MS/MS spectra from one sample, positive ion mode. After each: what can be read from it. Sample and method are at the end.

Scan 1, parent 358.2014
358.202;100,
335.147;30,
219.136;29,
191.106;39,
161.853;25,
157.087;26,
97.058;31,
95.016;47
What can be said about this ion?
Tentative composition C21H28NO4+. This scan alone may not settle the call. RT 21.8 min. Energy setting: 23.

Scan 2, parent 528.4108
515.003;24,
511.383;75 (C26H55O9+),
486.113;23,
376.390;25,
269.183;25,
268.896;24,
266.176;42 (C15H24NO3+),
264.927;22,
250.768;25,
177.112;43 (C8H17O4+),
133.086;87 (C6H13O3+),
89.060;100 (C4H9O2+),
81.922;26,
74.083;26
Best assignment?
Tentative composition C26H58NO9+. (p = 0.77). RT 21.8 min. Energy setting: 23.

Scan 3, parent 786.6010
786.600;28 (precursor),
770.184;18,
769.177;45,
547.675;5,
363.853;5,
256.761;5,
251.817;5,
193.050;20 (C10H9O4+),
184.073;100 (C5H15NO4P+),
130.096;5,
102.128;9 (C6H16N+)
What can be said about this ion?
Tentative composition C44H85NO8P+. Class: Glycerophospholipids. (p = 0.82) The spectrum may be mixed. RT 21.8 min. Energy setting: 23.

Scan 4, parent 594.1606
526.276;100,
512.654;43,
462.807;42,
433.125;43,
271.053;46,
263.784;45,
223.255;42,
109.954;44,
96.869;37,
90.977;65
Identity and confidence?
Tentative composition C30H28NO12+. This scan alone may not settle the call. The spectrum may be mixed. RT 21.8 min. Energy setting: 23.

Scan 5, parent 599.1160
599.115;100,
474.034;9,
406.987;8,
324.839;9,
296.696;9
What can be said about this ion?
Likely inorganic or metal-containing ion. (p = 0.65) The spectrum may be mixed. RT 21.8 min. Energy setting: 23.

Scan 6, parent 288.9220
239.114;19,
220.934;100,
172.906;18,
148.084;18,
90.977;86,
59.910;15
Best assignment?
Likely inorganic or metal-containing ion. (p = 0.65). RT 21.9 min. Energy setting: 23.

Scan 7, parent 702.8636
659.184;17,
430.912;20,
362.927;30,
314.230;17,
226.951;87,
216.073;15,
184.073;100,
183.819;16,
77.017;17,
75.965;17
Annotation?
Probably not a sample metabolite as such: salt cluster ion, C10O10F15Na6+. This scan alone may not settle the call. (p = 0.81). RT 21.9 min. Energy setting: 23.

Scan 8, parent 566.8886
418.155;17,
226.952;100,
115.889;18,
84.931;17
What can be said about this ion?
Likely inorganic or metal-containing ion. (p = 0.65). RT 21.9 min. Energy setting: 23.

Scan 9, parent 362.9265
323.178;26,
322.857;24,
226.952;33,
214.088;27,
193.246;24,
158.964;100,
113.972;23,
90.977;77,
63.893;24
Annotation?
Probably not a sample metabolite as such: salt cluster ion, C5H5O10Na6+. (p = 0.97). RT 21.9 min. Energy setting: 23.

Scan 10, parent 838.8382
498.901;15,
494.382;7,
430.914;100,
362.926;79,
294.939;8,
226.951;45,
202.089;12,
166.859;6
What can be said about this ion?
Probably not a sample metabolite as such: salt cluster ion, C12H12O24Na13+. (p = 0.71). RT 21.9 min. Energy setting: 23.

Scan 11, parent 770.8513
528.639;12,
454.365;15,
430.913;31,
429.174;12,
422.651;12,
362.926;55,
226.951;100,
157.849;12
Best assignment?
Probably not a sample metabolite as such: salt cluster ion, C11H11O22Na12+. (p = 0.76). RT 21.9 min. Energy setting: 23.

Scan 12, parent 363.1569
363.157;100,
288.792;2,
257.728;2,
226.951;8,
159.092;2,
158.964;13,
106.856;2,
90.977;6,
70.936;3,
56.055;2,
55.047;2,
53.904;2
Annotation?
Tentative composition C21H24NaO4+. This ion alone may not settle the call. The spectrum may be mixed. RT 21.9 min. Energy setting: 23.

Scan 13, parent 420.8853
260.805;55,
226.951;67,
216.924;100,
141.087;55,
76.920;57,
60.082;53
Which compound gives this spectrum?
Likely inorganic or metal-containing ion. (p = 0.65). RT 21.9 min. Energy setting: 23.

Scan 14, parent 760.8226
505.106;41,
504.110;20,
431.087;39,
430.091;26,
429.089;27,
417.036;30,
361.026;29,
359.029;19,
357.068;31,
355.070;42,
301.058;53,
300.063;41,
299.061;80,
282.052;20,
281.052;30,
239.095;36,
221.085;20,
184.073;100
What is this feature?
Unassigned. The spectrum may be mixed. RT 22.0 min. Energy setting: 23.

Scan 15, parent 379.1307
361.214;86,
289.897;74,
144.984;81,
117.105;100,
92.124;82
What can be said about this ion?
Tentative composition C21H24KO4+. This ion alone may not settle the call. Much of the strong signal is not assigned to this ion. RT 22.0 min. Energy setting: 23.

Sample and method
Organism: Homo sapiens
Mass spectrometer: Thermo Orbitrap Exploris 240
Study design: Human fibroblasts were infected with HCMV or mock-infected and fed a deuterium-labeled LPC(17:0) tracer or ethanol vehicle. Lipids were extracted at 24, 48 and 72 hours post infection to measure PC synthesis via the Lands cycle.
Treatment: mock infection
Time: 24 hours post infection
Material: cultured fibroblast cells
Strain: HFF-hTERT fibroblasts
Run details: infection status: Uninfected
Dataset: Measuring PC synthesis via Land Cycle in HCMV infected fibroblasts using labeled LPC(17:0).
